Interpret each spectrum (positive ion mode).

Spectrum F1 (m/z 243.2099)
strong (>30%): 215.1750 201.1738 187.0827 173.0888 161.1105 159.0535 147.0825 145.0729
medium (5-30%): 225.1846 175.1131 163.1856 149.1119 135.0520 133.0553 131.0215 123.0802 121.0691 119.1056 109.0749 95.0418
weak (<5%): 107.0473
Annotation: The ion is C18H27+. This scan alone may not settle the call. Some main peaks are unassigned, so the spectrum may be mixed. Eluted at 19.0 min.

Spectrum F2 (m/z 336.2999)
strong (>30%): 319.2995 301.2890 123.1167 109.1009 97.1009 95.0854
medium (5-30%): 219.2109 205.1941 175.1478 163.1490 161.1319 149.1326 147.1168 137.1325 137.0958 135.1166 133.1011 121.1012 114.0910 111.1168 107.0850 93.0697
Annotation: By mass alone: 161.1319 C12H17+, 149.1326 C11H17+, 147.1168 C11H15+, 137.1325 C10H17+, 135.1166 C10H15+, 133.1011 C10H13+, 123.1167 C9H15+, 121.1012 C9H13+, 111.1168 C8H15+, 109.1009 C8H13+, 107.0850 C8H11+, 97.1009 C7H13+, 95.0854 C7H11+, 93.0697 C7H9+. Eluted at 19.1 min.

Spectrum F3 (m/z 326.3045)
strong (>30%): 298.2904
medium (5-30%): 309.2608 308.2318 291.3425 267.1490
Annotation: Ion formula probably C20H40NO2+. Some main peaks are unassigned, so the spectrum may be mixed. Eluted at 19.2 min.

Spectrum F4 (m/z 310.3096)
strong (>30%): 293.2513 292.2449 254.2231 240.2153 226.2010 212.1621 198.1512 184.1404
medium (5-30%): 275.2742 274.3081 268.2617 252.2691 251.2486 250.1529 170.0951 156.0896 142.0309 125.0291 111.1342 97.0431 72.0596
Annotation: Ion formula probably C20H40NO+. Some main peaks are unassigned, so the spectrum may be mixed. Eluted at 19.2 min.

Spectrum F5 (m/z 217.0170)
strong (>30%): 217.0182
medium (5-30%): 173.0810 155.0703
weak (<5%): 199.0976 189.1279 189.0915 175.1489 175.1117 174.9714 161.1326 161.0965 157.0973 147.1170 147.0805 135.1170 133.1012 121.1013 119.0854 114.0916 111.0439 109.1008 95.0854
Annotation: Mass differences fit C3H6 to 174.9714. By mass alone: 111.0439 C6H7O2+. Eluted at 19.2 min.

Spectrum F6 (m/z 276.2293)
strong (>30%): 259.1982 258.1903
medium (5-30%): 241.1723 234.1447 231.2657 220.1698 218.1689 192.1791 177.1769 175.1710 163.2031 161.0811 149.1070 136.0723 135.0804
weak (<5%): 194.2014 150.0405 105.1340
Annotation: The ion is C16H31NNaO+. This ion alone may not settle the call. Some main peaks are unassigned, so the spectrum may be mixed. Eluted at 19.3 min.

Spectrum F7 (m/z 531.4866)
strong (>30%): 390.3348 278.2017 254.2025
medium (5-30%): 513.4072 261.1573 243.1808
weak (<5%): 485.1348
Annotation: Ion formula probably C34H63N2O2+. This scan alone may not settle the call. Eluted at 19.4 min.

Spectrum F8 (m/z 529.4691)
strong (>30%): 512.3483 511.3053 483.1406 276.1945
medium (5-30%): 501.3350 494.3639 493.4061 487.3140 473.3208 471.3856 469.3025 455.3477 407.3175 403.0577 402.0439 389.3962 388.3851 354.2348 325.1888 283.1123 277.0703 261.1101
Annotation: Ion formula probably C32H62N2NaO2+. This ion alone may not settle the call. Some main peaks are unassigned, so the spectrum may be mixed. Eluted at 19.5 min.

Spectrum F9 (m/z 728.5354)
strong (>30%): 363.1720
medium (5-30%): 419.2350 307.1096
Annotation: Ranked ion formulas (unconfirmed): C44H75NO5P+ (100% of fragment height). Eluted at 19.5 min.

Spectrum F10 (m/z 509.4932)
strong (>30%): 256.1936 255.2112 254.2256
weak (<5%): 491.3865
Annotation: Ion formula probably C32H63N2O2+. What was isolated is the M+2 isotope of that ion. Eluted at 19.5 min.

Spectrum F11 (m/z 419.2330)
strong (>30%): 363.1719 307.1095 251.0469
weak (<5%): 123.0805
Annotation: Tentatively CC(C)(C)c1ccc(OP(=O)(O)Oc2ccccc2C(C)(C)C)c(C(C)(C)C)c1 or a related isomer (C24H35O4P, [M+H]+). Class: Organic phosphoric acids and derivatives. Eluted at 19.5 min.
Fragment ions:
123.0805: C8H11O+
251.0469: C12H12O4P+ loss of C12H24
307.1095: C16H20O4P+ loss of C8H16
363.1719: C20H28O4P+ loss of C4H8
Chance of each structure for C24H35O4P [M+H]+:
CC(C)(C)c1ccc(OP(=O)(O)Oc2ccccc2C(C)(C)C)c(C(C)(C)C)c1 0.13
CC(C)(C)c1ccc(OP(=O)(O)Oc2ccc(C(C)(C)C)cc2C(C)(C)C)cc1 (in silico) 0.05
other 0.82

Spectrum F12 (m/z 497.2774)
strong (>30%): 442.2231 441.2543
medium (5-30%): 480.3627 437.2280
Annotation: [M+Na]+ of C28H43O4P; best candidate, uncertain: bis(2,4-ditert-butylphenyl) hydrogen phosphate, CC(C)(C)c1ccc(OP(=O)(O)Oc2ccc(C(C)(C)C)cc2C(C)(C)C)c(C(C)(C)C)c1. Class: Organic phosphoric acids and derivatives. This ion alone may not settle the call. Eluted at 19.6 min.
Fragment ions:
442.2231: C24H36NaO4P+•

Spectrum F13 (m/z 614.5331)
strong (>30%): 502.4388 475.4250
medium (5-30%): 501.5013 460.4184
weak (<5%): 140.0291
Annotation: Ion formula probably C36H72NO6+. This scan alone may not settle the call. Eluted at 19.6 min.
Fragment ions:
501.5013: C35H65O+ loss of CH7NO5
502.4388: C33H58O3+•

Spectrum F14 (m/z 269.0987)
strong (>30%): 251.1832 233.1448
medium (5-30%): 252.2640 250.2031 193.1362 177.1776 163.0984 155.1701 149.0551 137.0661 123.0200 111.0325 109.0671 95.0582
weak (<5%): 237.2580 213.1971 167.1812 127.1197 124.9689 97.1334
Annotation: Ion formula probably C17H17OS+. This scan alone may not settle the call. Some main peaks are unassigned, so the spectrum may be mixed. Eluted at 19.6 min.

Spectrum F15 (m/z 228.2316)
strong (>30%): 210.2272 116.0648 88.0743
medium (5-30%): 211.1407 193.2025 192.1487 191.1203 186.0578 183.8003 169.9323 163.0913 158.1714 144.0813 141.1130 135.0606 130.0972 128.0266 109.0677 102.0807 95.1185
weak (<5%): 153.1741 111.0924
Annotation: Ion formula probably C14H30NO+. Some main peaks are unassigned, so the spectrum may be mixed. Eluted at 19.8 min.

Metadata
Sample origin: Homo sapiens
Acquired on: LTQ Orbitrap Velos
Treatment: MERS-CoV delta35 mutant infection
Time: 18 hours
Method: lipidomics, positive mode
Material: Calu-3 2B4 cells
Study: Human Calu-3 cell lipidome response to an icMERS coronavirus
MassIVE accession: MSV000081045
